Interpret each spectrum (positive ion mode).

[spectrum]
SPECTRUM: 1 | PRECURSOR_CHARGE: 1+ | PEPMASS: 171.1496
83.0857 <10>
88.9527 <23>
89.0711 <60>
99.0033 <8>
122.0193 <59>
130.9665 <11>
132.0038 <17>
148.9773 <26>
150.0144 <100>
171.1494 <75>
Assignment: Ion formula probably C9H19N2O+. This spectrum alone may not be enough to confirm it. Some main peaks are unassigned, so the spectrum may be mixed. Retention 3.5 min.

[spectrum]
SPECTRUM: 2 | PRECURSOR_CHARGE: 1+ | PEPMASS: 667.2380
146.0618 <7>
147.0443 <9> = C9H7O2+
162.0571 <5>
177.0571 <11>
190.0524 <2>
207.0686 <5>
425.1286 <4>
440.1452 <24>
441.1485 <10>
667.2351 <100> = C33H40NaO13+ precursor
Assignment: Likely formula C33H40O13 ([M+Na]+, ion C33H40NaO13+). Confidence 0.82. Retention 3.5 min.
Candidates for C33H40O13 [M+Na]+, with the chance of each: COc1cc(C(O)C(CO)Oc2c(OC)cc(C3OCC4C(c5cc(OC)c(O)c(OC)c5)OCC34)cc2OC)cc(OC)c1O, p=0.11; COc1cc(C2OCC3C(c4cc(OC)c(OC(CO)C(O)c5ccc(OC)c(O)c5OC)c(OC)c4)OCC23)cc(OC)c1O, p=0.03; none of these, p=0.86

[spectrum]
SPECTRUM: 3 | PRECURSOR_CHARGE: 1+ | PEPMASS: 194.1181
105.0701 <6> = C8H9+ (C3H7NO2 lost)
113.9638 <20>
131.9744 <10>
133.0649 <7> = C9H9O+ (C2H7NO lost)
135.0442 <54> = C8H7O2+ (C3H9N lost)
150.0551 <26> = C8H8NO2+ (C3H8 lost)
161.0599 <10>
166.0500 <7>
178.0500 <36>
194.1177 <100> = C11H16NO2+ precursor
Assignment: Likely formula C11H15NO2 ([M+H]+, ion C11H16NO2+). Confidence 0.72. Retention 3.5 min.

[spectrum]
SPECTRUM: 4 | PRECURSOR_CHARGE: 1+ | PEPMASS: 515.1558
85.0294 <10> = C4H5O2+
105.0196 <11>
127.0392 <12> = C6H7O3+
145.0305 <20>
177.0548 <100> = C10H9O3+
178.0583 <13>
187.1482 <24> = C14H19+
231.1418 <14>
233.1539 <38> = C15H21O2+
353.2292 <13>
Assignment: Likely formula C26H26O11 ([M+H]+, ion C26H27O11+). Confidence 0.75. Retention 3.5 min.

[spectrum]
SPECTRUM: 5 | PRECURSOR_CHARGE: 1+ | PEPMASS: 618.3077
145.0608 <11> = C5H9N2O3+
151.1119 <34> = C10H15O+
231.0435 <10>
293.2106 <38> = C18H29O3+
294.2139 <8>
350.2152 <23> = C20H32NO2S+
368.2255 <9> = C20H34NO3S+
453.2422 <100>
454.2451 <32>
471.2525 <22> = C23H39N2O6S+
Assignment: Ion formula probably C28H48N3O10S+. Confidence 0.67. Retention 3.5 min.
Candidates for C28H47N3O10S [M+H]+, with the chance of each: CCCCCC(O)C(C=CC(=O)CCCCCCCC(=O)O)SCC(NC(=O)CCC(N)C(=O)O)C(=O)NCC(=O)O (in silico), p=0.13; none of these, p=0.87

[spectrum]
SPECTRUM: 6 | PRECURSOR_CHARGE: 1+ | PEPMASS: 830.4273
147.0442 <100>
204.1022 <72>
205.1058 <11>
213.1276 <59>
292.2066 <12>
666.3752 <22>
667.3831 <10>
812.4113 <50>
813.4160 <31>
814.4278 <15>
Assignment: No confident match or formula. Retention 3.5 min.

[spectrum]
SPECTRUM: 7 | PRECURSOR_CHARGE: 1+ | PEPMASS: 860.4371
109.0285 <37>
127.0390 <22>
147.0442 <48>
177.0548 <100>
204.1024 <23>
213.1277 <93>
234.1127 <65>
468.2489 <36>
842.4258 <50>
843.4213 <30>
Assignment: Losses from the precursor: H2O to 842.4258. Retention 3.5 min.

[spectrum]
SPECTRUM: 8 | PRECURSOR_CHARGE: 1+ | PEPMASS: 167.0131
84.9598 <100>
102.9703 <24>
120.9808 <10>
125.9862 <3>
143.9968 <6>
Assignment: Likely inorganic or metal-containing ion. Confidence 0.80. Retention 3.6 min.

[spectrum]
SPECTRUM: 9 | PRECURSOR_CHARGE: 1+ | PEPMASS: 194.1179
105.0699 <5> = C8H9+ (C3H7NO2 lost)
113.9637 <20>
131.9742 <11>
133.0649 <7> = C9H9O+ (C2H7NO lost)
135.0441 <53> = C8H7O2+ (C3H9N lost)
150.0550 <22> = C8H8NO2+ (C3H8 lost)
161.0598 <8>
166.0501 <5>
178.0499 <29>
194.1176 <100> = C11H16NO2+ precursor
Assignment: Likely formula C11H15NO2 ([M+H]+, ion C11H16NO2+). Confidence 0.72. Retention 3.6 min.

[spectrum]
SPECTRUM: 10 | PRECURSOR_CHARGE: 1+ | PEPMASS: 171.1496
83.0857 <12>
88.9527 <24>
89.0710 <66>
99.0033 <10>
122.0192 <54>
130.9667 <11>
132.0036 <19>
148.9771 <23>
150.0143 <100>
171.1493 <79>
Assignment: Ion formula probably C9H19N2O+. This spectrum alone may not be enough to confirm it. Some main peaks are unassigned, so the spectrum may be mixed. Retention 3.6 min.

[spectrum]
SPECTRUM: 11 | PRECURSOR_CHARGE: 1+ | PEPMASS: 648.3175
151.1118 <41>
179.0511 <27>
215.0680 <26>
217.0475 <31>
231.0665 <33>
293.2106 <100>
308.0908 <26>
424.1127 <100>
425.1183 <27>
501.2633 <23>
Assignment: Unknown. Retention 3.6 min.

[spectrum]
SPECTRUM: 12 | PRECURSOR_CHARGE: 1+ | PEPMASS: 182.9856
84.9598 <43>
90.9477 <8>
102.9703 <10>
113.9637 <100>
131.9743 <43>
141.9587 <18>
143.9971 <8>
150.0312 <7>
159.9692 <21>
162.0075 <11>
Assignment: Likely inorganic or metal-containing ion. Confidence 0.80. Retention 3.7 min.

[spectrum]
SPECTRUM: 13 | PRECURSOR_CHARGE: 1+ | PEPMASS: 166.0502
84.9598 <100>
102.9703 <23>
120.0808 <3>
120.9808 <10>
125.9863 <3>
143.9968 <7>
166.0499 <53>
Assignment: Likely calcium adduct ion: CaC2H12N3O3+. Confidence 0.59. Retention 3.7 min.

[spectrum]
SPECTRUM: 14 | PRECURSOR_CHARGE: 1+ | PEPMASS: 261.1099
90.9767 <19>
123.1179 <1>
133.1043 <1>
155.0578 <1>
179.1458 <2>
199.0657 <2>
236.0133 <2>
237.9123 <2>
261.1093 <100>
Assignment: Ion formula probably C13H18NaO4+. This scan alone may not settle the call. Retention 3.7 min.

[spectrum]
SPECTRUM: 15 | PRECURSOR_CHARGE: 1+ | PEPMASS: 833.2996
147.0443 <96> = C9H7O2+
148.0495 <16>
162.0573 <20>
175.0367 <100> = C8H8NaO3+
204.1022 <47>
205.0477 <27> = C9H10NaO4+
215.1458 <24>
575.5148 <25>
815.4412 <20>
833.3008 <96> = C42H50NaO16+ precursor
Assignment: Likely formula C42H50O16 ([M+Na]+, ion C42H50NaO16+). This scan alone may not settle the call. Confidence 0.73. Retention 3.7 min.
Candidates for C42H50O16 [M+Na]+, with the chance of each: COc1cc(C(O)C(CO)Oc2c(OC)cc(C3OCC4C(c5cc(OC)c(OC(CO)C(O)c6ccc(O)c(OC)c6)c(OC)c5)OCC34)cc2OC)ccc1O, p=0.16; COc1cc(C(O)C(CO)Oc2ccc(C(O)C(CO)Oc3c(OC)cc(C4OCC5C(c6cc(OC)c(O)c(OC)c6)OCC45)cc3OC)cc2OC)ccc1O, p=0.04; COc1cc(C(O)C(CO)Oc2c(OC)cc(C(O)C(CO)Oc3c(OC)cc(C4Oc5c(OC)cc(C=CCO)cc5C4CO)cc3OC)cc2OC)ccc1O, p=0.03; COc1cc(C(O)C(CO)Oc2c(OC)cc(C3OCC4C(c5cc(OC)c(OC(CO)C(O)c6cccc(O)c6OC)c(OC)c5)OCC34)cc2OC)ccc1O, p=0.03; none of these, p=0.74

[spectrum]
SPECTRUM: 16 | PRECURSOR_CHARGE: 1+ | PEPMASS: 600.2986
76.0218 <39> = C2H6NS+
85.0285 <21> = C4H5O2+
116.0176 <14>
127.0391 <24> = C6H7O3+
147.0441 <31> = C9H7O2+
162.0221 <66> = C5H8NO3S+
179.0485 <100>
275.2000 <42> = C18H27O2+
293.2111 <22> = C18H29O3+
308.0903 <23>
Assignment: Ion formula probably C28H46N3O9S+. Confidence 0.64. Retention 3.7 min.

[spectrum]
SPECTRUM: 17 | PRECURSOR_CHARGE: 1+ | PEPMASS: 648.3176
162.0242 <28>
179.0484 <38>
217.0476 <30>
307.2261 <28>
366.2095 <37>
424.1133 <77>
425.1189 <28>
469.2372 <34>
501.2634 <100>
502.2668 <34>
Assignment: No annotation. Retention 3.7 min.

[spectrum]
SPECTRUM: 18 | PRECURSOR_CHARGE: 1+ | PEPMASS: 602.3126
76.0218 <37> = C2H6NS+
116.0179 <10>
144.0116 <11> = C5H6NO2S+
162.0221 <56> = C5H8NO3S+
179.0485 <100>
233.0592 <18>
277.2158 <41> = C18H29O2+
278.2190 <9>
308.0911 <21>
408.1197 <10> = C15H24N2O9S+•
Assignment: Ion formula probably C28H48N3O9S+. Confidence 0.58. Retention 3.8 min.

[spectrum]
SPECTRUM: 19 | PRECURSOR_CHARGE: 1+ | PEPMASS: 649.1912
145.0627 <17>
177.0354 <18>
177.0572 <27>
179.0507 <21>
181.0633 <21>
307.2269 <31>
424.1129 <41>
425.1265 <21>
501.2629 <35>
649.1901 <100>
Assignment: Ion formula probably C32H34NaO13+. This scan alone may not settle the call. Retention 3.8 min.

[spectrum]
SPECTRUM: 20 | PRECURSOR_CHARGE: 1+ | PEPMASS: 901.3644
109.0295 <2> = C6H5O2+
147.0445 <4> = C9H7O2+
162.0569 <2>
177.0571 <2> = C13H7N+•
595.2082 <3>
596.2208 <2>
611.2368 <5>
637.2290 <2>
638.2283 <2>
901.3640 <100> = C48H54N4NaO12+ precursor
Assignment: Likely formula C48H54N4O12 ([M+Na]+, ion C48H54N4NaO12+). This ion alone may not settle the call. Confidence 0.83. Retention 3.8 min.

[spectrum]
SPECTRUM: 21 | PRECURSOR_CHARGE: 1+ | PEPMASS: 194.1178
107.0493 <5> = C7H7O+ (C4H9NO lost)
113.9638 <16>
131.9743 <9>
135.0441 <53> = C8H7O2+ (C3H9N lost)
145.0284 <5>
150.0550 <18> = C8H8NO2+ (C3H8 lost)
161.0598 <7>
177.0547 <7>
178.0499 <27>
194.1176 <100> = C11H16NO2+ precursor
Assignment: Likely formula C11H15NO2 ([M+H]+, ion C11H16NO2+). Confidence 0.72. Retention 3.8 min.

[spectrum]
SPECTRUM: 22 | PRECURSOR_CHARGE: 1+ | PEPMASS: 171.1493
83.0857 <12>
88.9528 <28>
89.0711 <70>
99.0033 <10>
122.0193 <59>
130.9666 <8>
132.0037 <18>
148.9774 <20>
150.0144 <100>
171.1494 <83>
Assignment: Ion formula probably C9H19N2O+. This spectrum alone may not be enough to confirm it. Some main peaks are unassigned, so the spectrum may be mixed. Retention 3.8 min.

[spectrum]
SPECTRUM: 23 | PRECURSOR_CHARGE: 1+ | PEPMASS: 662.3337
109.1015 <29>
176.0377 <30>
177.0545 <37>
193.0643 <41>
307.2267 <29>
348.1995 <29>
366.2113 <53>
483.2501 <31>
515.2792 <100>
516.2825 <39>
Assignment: By mass alone: 109.1015 C8H13+. Retention 3.9 min.

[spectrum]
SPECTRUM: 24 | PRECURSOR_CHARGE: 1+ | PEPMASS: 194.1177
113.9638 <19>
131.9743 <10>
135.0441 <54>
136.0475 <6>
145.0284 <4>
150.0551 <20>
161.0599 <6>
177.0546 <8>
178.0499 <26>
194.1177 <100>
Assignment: Likely formula C11H15NO2 ([M+H]+, ion C11H16NO2+). Retention 3.9 min.

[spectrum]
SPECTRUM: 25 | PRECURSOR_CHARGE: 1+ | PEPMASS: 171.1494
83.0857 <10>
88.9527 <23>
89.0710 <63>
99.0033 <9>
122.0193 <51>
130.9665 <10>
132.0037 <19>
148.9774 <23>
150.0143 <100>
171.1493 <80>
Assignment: Ion formula probably C9H19N2O+. This spectrum alone may not be enough to confirm it. Some main peaks are unassigned, so the spectrum may be mixed. Retention 3.9 min.

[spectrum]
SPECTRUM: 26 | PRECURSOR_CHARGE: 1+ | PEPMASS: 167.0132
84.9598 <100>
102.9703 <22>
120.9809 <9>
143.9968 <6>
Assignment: Likely inorganic or metal-containing ion. Confidence 0.80. Retention 3.9 min.

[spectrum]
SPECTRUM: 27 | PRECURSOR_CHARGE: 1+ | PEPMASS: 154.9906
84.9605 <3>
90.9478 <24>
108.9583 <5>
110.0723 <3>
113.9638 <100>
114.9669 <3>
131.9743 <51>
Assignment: Likely inorganic or metal-containing ion. Confidence 0.80. Retention 4.0 min.

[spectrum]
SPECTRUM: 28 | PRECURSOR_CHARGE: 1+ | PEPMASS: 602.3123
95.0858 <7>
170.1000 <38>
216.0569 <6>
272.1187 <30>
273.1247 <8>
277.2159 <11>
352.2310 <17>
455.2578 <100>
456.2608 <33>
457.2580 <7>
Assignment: By mass alone: 95.0858 C7H11+. Retention 4.0 min.

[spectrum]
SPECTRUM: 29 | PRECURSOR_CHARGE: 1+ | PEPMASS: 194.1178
107.0491 <5> = C7H7O+ (C4H9NO lost)
113.9638 <16>
131.9743 <8>
133.0650 <3> = C9H9O+ (C2H7NO lost)
135.0442 <53> = C8H7O2+ (C3H9N lost)
136.0476 <6>
150.0551 <18> = C8H8NO2+ (C3H8 lost)
161.0600 <5>
178.0499 <26>
194.1177 <100> = C11H16NO2+ precursor
Assignment: Likely formula C11H15NO2 ([M+H]+, ion C11H16NO2+). Confidence 0.73. Retention 4.0 min.

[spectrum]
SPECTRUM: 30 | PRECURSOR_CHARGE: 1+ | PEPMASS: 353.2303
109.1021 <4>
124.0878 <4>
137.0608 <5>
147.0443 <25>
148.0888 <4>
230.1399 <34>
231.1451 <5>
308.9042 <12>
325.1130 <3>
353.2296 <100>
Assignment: Ion formula probably C18H34NaO5+. This spectrum alone may not be enough to confirm it. Retention 4.0 min.

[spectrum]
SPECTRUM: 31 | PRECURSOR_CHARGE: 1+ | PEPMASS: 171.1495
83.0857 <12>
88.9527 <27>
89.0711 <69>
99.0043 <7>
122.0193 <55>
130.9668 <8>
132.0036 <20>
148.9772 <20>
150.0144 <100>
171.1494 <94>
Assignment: Ion formula probably C9H19N2O+. This spectrum alone may not be enough to confirm it. Some main peaks are unassigned, so the spectrum may be mixed. Retention 4.0 min.

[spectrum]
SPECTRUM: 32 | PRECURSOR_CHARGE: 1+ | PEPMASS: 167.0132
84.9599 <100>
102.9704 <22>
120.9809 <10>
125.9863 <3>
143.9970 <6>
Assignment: Likely inorganic or metal-containing ion. Confidence 0.80. Retention 4.0 min.

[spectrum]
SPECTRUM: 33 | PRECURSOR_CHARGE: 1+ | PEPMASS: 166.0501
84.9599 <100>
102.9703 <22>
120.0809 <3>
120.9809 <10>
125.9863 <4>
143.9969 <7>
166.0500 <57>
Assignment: Likely calcium adduct ion: CaC2H12N3O3+. Confidence 0.59. Retention 4.1 min.

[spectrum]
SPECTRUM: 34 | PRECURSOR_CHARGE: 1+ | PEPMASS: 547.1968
119.0492 <13> = C8H7O+
147.0442 <100> = C9H7O2+
148.0495 <9>
167.0705 <9> = C9H11O3+
229.0863 <7> = C14H13O3+
231.1021 <7> = C14H15O3+
351.1231 <7> = C21H19O5+
368.1262 <8>
383.1494 <40> = C22H23O6+
384.1528 <11>
Assignment: Likely formula C31H30O9 ([M+H]+, ion C31H31O9+). Confidence 0.74. Retention 4.1 min.

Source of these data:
Organism or sample type: Zea mays
MS platform: Q-Exactive
Preparation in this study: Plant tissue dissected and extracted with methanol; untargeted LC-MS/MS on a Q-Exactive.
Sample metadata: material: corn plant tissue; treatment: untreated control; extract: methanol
Data set: Corn-Bacillus Interaction V
